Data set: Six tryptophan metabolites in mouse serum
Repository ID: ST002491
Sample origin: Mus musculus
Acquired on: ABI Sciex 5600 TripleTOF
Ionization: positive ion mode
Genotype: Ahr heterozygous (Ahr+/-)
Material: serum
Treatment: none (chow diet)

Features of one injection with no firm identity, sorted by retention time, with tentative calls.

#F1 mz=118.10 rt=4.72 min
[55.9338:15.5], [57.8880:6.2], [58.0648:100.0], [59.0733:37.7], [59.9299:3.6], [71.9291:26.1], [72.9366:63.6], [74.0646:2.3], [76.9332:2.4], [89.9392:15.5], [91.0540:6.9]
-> No formula scored well. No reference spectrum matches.

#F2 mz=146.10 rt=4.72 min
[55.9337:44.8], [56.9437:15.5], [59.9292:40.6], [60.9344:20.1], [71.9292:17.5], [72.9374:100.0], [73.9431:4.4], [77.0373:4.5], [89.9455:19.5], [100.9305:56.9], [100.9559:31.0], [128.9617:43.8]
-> Likely inorganic or metal-containing ion. (p = 0.80)

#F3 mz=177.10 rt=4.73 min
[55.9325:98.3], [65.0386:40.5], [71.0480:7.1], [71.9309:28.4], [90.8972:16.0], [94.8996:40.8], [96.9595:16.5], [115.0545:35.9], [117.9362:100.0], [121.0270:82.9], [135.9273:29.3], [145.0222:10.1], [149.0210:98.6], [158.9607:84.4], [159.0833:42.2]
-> Small ions: 65.0386 C5H5+. No formula scored well. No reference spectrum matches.

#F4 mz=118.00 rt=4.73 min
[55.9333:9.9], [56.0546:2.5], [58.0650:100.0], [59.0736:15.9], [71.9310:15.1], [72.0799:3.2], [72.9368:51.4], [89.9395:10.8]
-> Likely inorganic or metal-containing ion. (p = 0.80)

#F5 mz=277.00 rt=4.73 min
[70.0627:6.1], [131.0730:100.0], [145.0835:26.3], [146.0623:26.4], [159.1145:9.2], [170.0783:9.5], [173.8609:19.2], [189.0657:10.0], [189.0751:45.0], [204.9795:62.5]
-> Likely inorganic or metal-containing ion. This scan alone may not settle the call. (p = 0.78)

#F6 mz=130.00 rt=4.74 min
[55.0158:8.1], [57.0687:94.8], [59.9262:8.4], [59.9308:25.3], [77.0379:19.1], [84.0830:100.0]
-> Likely inorganic or metal-containing ion. This scan alone may not settle the call. (p = 0.78)

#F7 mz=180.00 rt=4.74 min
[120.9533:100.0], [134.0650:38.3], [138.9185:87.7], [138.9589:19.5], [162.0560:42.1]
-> Likely inorganic or metal-containing ion. This scan alone may not settle the call. (p = 0.78)

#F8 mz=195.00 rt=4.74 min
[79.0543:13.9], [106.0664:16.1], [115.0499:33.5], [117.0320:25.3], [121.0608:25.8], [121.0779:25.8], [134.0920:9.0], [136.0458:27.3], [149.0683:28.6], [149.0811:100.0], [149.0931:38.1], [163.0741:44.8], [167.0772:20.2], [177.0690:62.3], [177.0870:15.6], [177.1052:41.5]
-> No formula scored well. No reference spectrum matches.
